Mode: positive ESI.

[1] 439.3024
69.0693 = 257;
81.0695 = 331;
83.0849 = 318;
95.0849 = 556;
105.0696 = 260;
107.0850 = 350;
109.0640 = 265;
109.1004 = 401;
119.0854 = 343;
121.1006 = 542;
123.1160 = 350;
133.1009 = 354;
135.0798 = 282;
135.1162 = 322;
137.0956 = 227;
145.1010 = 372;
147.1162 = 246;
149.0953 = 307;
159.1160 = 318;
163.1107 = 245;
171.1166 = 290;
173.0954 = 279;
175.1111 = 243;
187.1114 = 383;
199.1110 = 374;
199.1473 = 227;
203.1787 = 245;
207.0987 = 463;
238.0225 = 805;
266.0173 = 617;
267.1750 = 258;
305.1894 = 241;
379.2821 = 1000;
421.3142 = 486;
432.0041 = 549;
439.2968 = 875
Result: Mass differences fit C2H4O2 to 379.2821. Fragments with one fitting formula: 171.1166 C13H15+, 145.1010 C11H13+, 137.0956 C9H13O+, 133.1009 C10H13+, 121.1006 C9H13+, 119.0854 C9H11+, 105.0696 C8H9+, 81.0695 C6H9+. Retention time: 20.1 min.

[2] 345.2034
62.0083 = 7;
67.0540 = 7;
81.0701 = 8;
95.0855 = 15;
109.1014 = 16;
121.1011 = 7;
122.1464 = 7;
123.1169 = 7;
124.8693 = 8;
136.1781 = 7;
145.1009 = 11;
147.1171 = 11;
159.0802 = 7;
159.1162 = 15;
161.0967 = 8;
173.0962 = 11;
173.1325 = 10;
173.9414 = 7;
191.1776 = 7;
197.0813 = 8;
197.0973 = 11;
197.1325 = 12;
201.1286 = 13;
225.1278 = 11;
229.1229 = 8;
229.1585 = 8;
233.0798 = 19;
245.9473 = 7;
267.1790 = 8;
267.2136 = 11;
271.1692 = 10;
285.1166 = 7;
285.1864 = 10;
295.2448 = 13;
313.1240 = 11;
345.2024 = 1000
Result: Best ion formula, uncertain: C19H30NaO4+. Retention time: 20.0 min.

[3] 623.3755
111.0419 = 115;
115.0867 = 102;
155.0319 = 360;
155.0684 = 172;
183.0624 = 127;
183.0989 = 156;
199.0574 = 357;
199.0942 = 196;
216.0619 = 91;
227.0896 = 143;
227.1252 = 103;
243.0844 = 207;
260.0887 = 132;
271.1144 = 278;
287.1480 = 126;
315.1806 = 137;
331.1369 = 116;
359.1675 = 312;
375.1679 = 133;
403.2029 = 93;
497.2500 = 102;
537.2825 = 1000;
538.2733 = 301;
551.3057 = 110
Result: Ion formula C32H56NaO10+; adduct and structure open. This ion alone may not settle the call. Retention time: 20.2 min.
Assigned peaks: m/z 538.2733 C26H43NaO10+•; m/z 359.1675 C15H28NaO8+; m/z 331.1369 C13H24NaO8+; m/z 315.1806 C16H27O6+; m/z 287.1480 C14H23O6+; m/z 271.1144 C11H20NaO6+; m/z 260.0887 C11H16O7+•; m/z 243.0844 C9H16NaO6+; m/z 227.1252 C10H20NaO4+; m/z 227.0896 C9H16NaO5+; m/z 199.0942 C8H16NaO4+; m/z 199.0574 C7H12NaO5+; m/z 183.0989 C8H16NaO3+; m/z 183.0624 C7H12NaO4+; m/z 155.0684 C6H12NaO3+; m/z 155.0319 C5H8NaO4+; m/z 111.0419 C4H8NaO2+

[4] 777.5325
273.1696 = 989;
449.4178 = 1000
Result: Best ion formula, uncertain: C39H78NaO13+. This ion alone may not settle the call. Retention time: 20.0 min.

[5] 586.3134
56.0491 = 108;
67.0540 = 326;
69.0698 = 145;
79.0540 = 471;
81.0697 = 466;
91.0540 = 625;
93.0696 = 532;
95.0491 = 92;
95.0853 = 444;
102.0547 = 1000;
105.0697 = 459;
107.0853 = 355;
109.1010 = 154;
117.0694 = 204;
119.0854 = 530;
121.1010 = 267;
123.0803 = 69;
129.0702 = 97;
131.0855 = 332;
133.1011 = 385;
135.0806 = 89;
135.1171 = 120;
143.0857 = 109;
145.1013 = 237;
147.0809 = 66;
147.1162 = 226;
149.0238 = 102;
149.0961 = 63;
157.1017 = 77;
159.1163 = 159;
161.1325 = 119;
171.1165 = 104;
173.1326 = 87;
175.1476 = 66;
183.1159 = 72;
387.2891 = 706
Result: Ranked ion formulas (unconfirmed): C29H49NO9P+ (96% of fragment height); C31H44N3O8+ (96% of fragment height). Under C29H49NO9P+: fragment formulas: 387.2891 C25H39O3+, 183.1159 C14H15+, 175.1476 C13H19+, 173.1326 C13H17+, 171.1165 C13H15+, 161.1325 C12H17+, 159.1163 C12H15+, 157.1017 C12H13+, 149.0961 C10H13O+, 149.0238 C8H5O3+, 147.1162 C11H15+, 147.0809 C10H11O+, 145.1013 C11H13+, 143.0857 C11H11+, 135.1171 C10H15+, 135.0806 C9H11O+, 133.1011 C10H13+, 131.0855 C10H11+, 129.0702 C10H9+, 123.0803 C8H11O+, 121.1010 C9H13+, 119.0854 C9H11+, 117.0694 C9H9+, 109.1010 C8H13+, 107.0853 C8H11+, 105.0697 C8H9+, 102.0547 C4H8NO2+, 95.0853 C7H11+, 95.0491 C6H7O+, 93.0696 C7H9+, 91.0540 C7H7+, 81.0697 C6H9+, 79.0540 C6H7+, 69.0698 C5H9+, 67.0540 C5H7+, 56.0491 C3H6N+. Retention time: 20.2 min.

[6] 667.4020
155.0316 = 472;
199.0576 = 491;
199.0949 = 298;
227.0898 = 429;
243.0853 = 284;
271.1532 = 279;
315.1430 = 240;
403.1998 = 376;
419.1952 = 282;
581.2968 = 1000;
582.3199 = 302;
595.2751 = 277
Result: Ion formula C34H60NaO11+; adduct and structure open. This ion alone may not settle the call. Retention time: 20.1 min.
Assigned peaks: m/z 315.1430 C15H23O7+; m/z 271.1532 C14H23O5+; m/z 243.0853 C11H15O6+; m/z 227.0898 C9H16NaO5+; m/z 199.0949 C8H16NaO4+; m/z 199.0576 C7H12NaO5+; m/z 155.0316 C5H8NaO4+

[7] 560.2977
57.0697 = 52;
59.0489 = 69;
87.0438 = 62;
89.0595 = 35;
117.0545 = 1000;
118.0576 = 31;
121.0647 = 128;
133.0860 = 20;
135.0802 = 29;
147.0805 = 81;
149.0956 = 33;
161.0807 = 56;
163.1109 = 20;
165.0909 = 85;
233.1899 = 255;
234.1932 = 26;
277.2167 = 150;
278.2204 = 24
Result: Fragments with one fitting formula: 165.0909 C10H13O2+, 161.0807 C7H13O4+, 121.0647 C8H9O+, 117.0545 C5H9O3+, 87.0438 C4H7O2+, 59.0489 C3H7O+, 57.0697 C4H9+. Retention time: 19.6 min.

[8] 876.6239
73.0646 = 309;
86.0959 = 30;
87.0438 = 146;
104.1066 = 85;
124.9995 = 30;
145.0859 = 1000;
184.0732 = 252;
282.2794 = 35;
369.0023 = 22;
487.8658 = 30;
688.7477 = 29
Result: Fragments with one fitting formula: 145.0859 C7H13O3+, 104.1066 C5H14NO+, 87.0438 C4H7O2+, 73.0646 C4H9O+. Retention time: 19.9 min.

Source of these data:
Source given for the study: environmental samples
Acquired on: Q Exactive
Preparation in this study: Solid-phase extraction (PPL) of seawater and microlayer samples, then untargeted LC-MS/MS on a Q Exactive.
Study design: Marine mesocosm experiment with a phytoplankton bloom, sampling dissolved organic matter, total organic matter, sea surface microlayer and filters over about six weeks. Runs are dated daily, so the design is a time course across sample types.
Setting: seaspray mesocosm
Material: total organic matter
Extract: solid-phase extraction (PPL)
Study: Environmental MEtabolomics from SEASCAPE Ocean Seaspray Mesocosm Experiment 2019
